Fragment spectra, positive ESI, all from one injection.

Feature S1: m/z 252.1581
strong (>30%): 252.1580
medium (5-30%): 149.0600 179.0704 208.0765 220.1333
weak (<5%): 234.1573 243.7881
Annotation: Composition C12H23NNaO3+; not identified further. Another ion of the same compound would help confirm this. RT 4.4 min.

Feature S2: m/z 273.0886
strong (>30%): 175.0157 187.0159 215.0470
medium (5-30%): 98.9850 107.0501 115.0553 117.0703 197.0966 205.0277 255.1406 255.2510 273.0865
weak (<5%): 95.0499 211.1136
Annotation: Ion formula probably C12H18O5P+. RT 4.4 min.
Peaks:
- m/z 95.0499 C6H7O+
- m/z 98.9850 H4O4P+
- m/z 107.0501 C7H7O+
- m/z 115.0553 C9H7+
- m/z 117.0703 C9H9+
- m/z 175.0157 C6H8O4P+
- m/z 187.0159 C7H8O4P+
- m/z 205.0277 C7H10O5P+
- m/z 215.0470 C9H12O4P+

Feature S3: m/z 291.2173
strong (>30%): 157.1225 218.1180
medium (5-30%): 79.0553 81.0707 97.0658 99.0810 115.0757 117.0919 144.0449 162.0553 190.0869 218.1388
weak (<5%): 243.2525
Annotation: Composition C15H31O5+; not identified further. Another ion of the same compound would help confirm this. RT 4.4 min.
Peaks:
- m/z 79.0553 C6H7+
- m/z 81.0707 C6H9+
- m/z 97.0658 C6H9O+
- m/z 99.0810 C6H11O+
- m/z 115.0757 C6H11O2+
- m/z 117.0919 C6H13O2+
- m/z 157.1225 C9H17O2+

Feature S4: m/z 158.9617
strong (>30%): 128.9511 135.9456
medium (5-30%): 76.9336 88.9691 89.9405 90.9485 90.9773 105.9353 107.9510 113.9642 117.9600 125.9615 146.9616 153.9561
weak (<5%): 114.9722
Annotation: Likely inorganic or metal-containing ion. RT 4.5 min.

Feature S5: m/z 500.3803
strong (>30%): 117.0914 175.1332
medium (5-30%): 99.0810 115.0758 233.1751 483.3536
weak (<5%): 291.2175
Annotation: Tentatively PPG (8), CC(O)COC(C)COC(C)COC(C)COC(C)COC(C)COC(C)COC(C)CO (C24H50O9, [M+NH4]+). RT 4.5 min.
Candidates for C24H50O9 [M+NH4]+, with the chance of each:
- PPG (8), CC(O)COC(C)COC(C)COC(C)COC(C)COC(C)COC(C)COC(C)CO (0.66)
- OCCCOCCCOCCCOCCCOCCCOCCCOCCCOCCCO (0.05)
- CC(O)COC(C)COC(C)COC(C)COCC(C)OCC(C)OCC(C)OCC(C)O (0.04)
- something else (0.25)
Peaks:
- m/z 99.0810 C6H11O+
- m/z 115.0758 C6H11O2+
- m/z 117.0914 C6H13O2+
- m/z 175.1332 C9H19O3+
- m/z 233.1751 C12H25O4+
- m/z 483.3536 C24H51O9+

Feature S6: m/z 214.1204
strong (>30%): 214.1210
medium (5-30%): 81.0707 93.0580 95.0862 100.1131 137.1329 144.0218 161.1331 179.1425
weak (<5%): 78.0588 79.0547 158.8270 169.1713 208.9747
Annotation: By mass alone: 161.1331 C12H17+, 137.1329 C10H17+, 100.1131 C6H14N+, 95.0862 C7H11+, 81.0707 C6H9+, 79.0547 C6H7+. No formula scored well. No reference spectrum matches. RT 4.6 min.

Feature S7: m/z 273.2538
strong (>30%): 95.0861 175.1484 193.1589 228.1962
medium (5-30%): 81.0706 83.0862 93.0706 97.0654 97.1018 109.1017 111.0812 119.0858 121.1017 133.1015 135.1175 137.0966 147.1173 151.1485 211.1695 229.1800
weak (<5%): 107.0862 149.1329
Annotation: Precursor loses C2H7N to 228.1962. By mass alone: 151.1485 C11H19+, 109.1017 C8H13+, 97.1018 C7H13+, 83.0862 C6H11+. Tentative formulas, best first: C15H33N2O2+ (score 0.16, explains 70%). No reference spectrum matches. RT 4.7 min.

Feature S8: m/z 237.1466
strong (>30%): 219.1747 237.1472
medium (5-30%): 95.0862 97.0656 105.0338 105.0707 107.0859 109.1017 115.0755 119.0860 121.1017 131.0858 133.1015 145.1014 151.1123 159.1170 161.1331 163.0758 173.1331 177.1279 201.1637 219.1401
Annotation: Likely formula C12H22O3 ([M+Na]+, ion C12H22NaO3+). Another ion of the same compound would help confirm this. RT 4.7 min.
Peaks:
- m/z 95.0862 C7H11+
- m/z 97.0656 C6H9O+
- m/z 105.0707 C8H9+
- m/z 107.0859 C8H11+
- m/z 109.1017 C8H13+
- m/z 115.0755 C6H11O2+
- m/z 119.0860 C9H11+
- m/z 121.1017 C9H13+
- m/z 131.0858 C10H11+
- m/z 133.1015 C10H13+
- m/z 145.1014 C11H13+
- m/z 151.1123 C10H15O+
- m/z 159.1170 C12H15+
- m/z 161.1331 C12H17+
- m/z 177.1279 C12H17O+
- m/z 237.1472 C12H22NaO3+ precursor

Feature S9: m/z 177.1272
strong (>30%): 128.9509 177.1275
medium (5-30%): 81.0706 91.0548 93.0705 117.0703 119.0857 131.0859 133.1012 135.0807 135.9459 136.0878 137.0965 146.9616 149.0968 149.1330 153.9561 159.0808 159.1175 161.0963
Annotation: Ion formula probably C12H17O+. RT 4.7 min.
Peaks:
- m/z 81.0706 C6H9+
- m/z 91.0548 C7H7+
- m/z 93.0705 C7H9+
- m/z 117.0703 C9H9+
- m/z 119.0857 C9H11+
- m/z 131.0859 C10H11+
- m/z 133.1012 C10H13+
- m/z 135.0807 C9H11O+
- m/z 137.0965 C9H13O+
- m/z 149.0968 C10H13O+
- m/z 149.1330 C11H17+
- m/z 159.1175 C12H15+
- m/z 161.0963 C11H13O+
- m/z 177.1275 C12H17O+ precursor

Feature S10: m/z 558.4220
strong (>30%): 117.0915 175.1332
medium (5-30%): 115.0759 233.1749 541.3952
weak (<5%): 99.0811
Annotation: Tentatively PPG (9), CC(O)COC(C)COC(C)COC(C)COC(C)COC(C)COC(C)COC(C)COC(C)CO (C27H56O10, [M+NH4]+). Likely class: Organooxygen compounds. RT 4.7 min.
Candidates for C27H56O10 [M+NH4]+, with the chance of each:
- PPG (9), CC(O)COC(C)COC(C)COC(C)COC(C)COC(C)COC(C)COC(C)COC(C)CO (0.56)
- something else (0.44)
Peaks:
- m/z 99.0811 C6H11O+
- m/z 115.0759 C6H11O2+
- m/z 117.0915 C6H13O2+
- m/z 175.1332 C9H19O3+
- m/z 233.1749 C12H25O4+
- m/z 541.3952 C27H57O10+

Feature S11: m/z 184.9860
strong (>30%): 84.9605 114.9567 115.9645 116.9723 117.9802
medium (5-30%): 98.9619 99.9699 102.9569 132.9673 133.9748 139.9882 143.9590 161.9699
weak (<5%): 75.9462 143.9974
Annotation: Likely inorganic or metal-containing ion. RT 4.7 min.

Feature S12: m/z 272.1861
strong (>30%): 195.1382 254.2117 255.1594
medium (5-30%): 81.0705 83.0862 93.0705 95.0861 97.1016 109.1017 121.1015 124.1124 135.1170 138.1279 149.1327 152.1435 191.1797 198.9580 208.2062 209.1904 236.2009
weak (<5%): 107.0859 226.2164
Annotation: Likely formula C14H22O4 ([M+NH4]+, ion C14H26NO4+). RT 4.8 min.
Peaks:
- m/z 81.0705 C6H9+
- m/z 83.0862 C6H11+
- m/z 93.0705 C7H9+
- m/z 95.0861 C7H11+
- m/z 97.1016 C7H13+
- m/z 107.0859 C8H11+
- m/z 109.1017 C8H13+
- m/z 121.1015 C9H13+
- m/z 135.1170 C10H15+
- m/z 149.1327 C11H17+
- m/z 152.1435 C10H18N+
- m/z 195.1382 C12H19O2+
- m/z 255.1594 C14H23O4+

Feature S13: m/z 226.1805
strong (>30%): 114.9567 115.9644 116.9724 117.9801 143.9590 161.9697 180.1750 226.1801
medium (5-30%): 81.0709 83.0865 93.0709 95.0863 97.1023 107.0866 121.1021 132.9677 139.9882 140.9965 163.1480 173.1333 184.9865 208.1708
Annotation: Composition C13H24NO2+; not identified further. This scan alone may not settle the call. Much of the strong signal is not assigned to this ion. RT 5.0 min.

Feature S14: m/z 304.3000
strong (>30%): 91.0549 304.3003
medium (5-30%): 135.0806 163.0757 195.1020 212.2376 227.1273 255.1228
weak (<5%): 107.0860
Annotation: Composition C21H38N+; not identified further. Likely class: Benzene and substituted derivatives. This scan alone may not settle the call. RT 5.0 min.
Peaks:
- m/z 91.0549 C7H7+
- m/z 107.0860 C8H11+
- m/z 212.2376 C14H30N+
- m/z 304.3003 C21H38N+ precursor

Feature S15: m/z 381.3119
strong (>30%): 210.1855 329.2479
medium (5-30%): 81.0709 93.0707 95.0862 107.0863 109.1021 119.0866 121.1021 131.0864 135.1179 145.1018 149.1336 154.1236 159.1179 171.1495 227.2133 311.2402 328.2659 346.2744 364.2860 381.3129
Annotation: Ion formula probably C22H41N2O3+. This scan alone may not settle the call. RT 5.0 min.
Peaks:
- m/z 81.0709 C6H9+
- m/z 93.0707 C7H9+
- m/z 95.0862 C7H11+
- m/z 107.0863 C8H11+
- m/z 109.1021 C8H13+
- m/z 119.0866 C9H11+
- m/z 121.1021 C9H13+
- m/z 131.0864 C10H11+
- m/z 135.1179 C10H15+
- m/z 145.1018 C11H13+
- m/z 149.1336 C11H17+
- m/z 154.1236 C9H16NO+
- m/z 159.1179 C12H15+
- m/z 171.1495 C9H19N2O+
- m/z 210.1855 C13H24NO+
- m/z 227.2133 C13H27N2O+
- m/z 328.2659 C22H34NO+
- m/z 346.2744 C22H36NO2+
- m/z 364.2860 C22H38NO3+
- m/z 381.3129 C22H41N2O3+ precursor

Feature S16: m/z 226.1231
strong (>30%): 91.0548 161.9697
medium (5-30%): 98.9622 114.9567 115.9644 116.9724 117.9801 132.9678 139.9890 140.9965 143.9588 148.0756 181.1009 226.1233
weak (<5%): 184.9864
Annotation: Composition C15H16NO+; not identified further. Much of the strong signal is not assigned to this ion. RT 5.0 min.

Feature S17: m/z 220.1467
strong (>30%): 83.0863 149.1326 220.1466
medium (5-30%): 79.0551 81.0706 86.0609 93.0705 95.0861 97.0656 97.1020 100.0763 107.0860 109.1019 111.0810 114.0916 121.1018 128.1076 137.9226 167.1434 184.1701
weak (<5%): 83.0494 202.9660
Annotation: Ion formula probably C11H23ClNO+. RT 5.1 min.
Peaks:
- m/z 79.0551 C6H7+
- m/z 81.0706 C6H9+
- m/z 83.0494 C5H7O+
- m/z 83.0863 C6H11+
- m/z 86.0609 C4H8NO+
- m/z 93.0705 C7H9+
- m/z 95.0861 C7H11+
- m/z 97.0656 C6H9O+
- m/z 97.1020 C7H13+
- m/z 100.0763 C5H10NO+
- m/z 107.0860 C8H11+
- m/z 109.1019 C8H13+
- m/z 111.0810 C7H11O+
- m/z 114.0916 C6H12NO+
- m/z 128.1076 C7H14NO+
- m/z 184.1701 C11H22NO+
- m/z 220.1466 C11H23ClNO+ precursor

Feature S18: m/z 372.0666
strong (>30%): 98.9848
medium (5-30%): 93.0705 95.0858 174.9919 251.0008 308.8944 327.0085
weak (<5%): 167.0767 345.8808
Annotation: By mass alone: 95.0858 C7H11+, 93.0705 C7H9+. No formula scored well. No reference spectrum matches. RT 5.1 min.

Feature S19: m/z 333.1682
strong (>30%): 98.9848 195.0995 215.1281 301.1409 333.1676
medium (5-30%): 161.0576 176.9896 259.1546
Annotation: Likely formula C17H26O5 ([M+Na]+, ion C17H26NaO5+). RT 5.1 min.
Peaks:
- m/z 161.0576 C8H10NaO2+
- m/z 195.0995 C9H16NaO3+
- m/z 215.1281 C11H19O4+
- m/z 259.1546 C13H23O5+
- m/z 333.1676 C17H26NaO5+ precursor

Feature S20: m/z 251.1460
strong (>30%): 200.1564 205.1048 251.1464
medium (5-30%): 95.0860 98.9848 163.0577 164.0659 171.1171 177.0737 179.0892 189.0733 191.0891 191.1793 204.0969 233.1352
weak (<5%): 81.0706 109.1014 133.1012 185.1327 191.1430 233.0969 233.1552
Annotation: Ion formula probably C15H23OS+. This scan alone may not settle the call. RT 5.2 min.
Peaks:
- m/z 81.0706 C6H9+
- m/z 95.0860 C7H11+
- m/z 109.1014 C8H13+
- m/z 133.1012 C10H13+
- m/z 163.0577 C10H11S+
- m/z 164.0659 C10H12S+•
- m/z 171.1171 C13H15+
- m/z 177.0737 C11H13S+
- m/z 179.0892 C11H15S+
- m/z 185.1327 C14H17+
- m/z 189.0733 C12H13S+
- m/z 191.0891 C12H15S+
- m/z 191.1430 C13H19O+
- m/z 191.1793 C14H23+
- m/z 200.1564 C15H20+•
- m/z 204.0969 C13H16S+•
- m/z 205.1048 C13H17S+
- m/z 251.1464 C15H23OS+ precursor

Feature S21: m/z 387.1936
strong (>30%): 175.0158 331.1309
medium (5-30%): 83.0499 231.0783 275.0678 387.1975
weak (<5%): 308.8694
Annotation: Ion formula probably C21H27N2O5+. RT 5.2 min.
Peaks:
- m/z 83.0499 C5H7O+
- m/z 231.0783 C12H11N2O3+
- m/z 275.0678 C13H11N2O5+
- m/z 331.1309 C17H19N2O5+
- m/z 387.1975 C21H27N2O5+ precursor

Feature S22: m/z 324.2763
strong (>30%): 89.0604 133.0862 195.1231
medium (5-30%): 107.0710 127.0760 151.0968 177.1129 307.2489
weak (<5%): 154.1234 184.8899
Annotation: [M+NH4]+ of C16H34O5, probably CCCCCCCCOCCOCCOCCOCCO. Likely class: Organooxygen compounds. RT 5.2 min.
Candidates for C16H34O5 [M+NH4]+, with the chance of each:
- CCCCCCCCOCCOCCOCCOCCO (0.72)
- something else (0.28)
Peaks:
- m/z 89.0604 C4H9O2+
- m/z 107.0710 C4H11O3+
- m/z 127.0760 C7H11O2+
- m/z 133.0862 C6H13O3+
- m/z 151.0968 C6H15O4+
- m/z 154.1234 C9H16NO+
- m/z 177.1129 C8H17O4+
- m/z 195.1231 C8H19O5+
- m/z 307.2489 C16H35O5+

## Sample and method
MS platform: Q Exactive
Run type: blank
Method: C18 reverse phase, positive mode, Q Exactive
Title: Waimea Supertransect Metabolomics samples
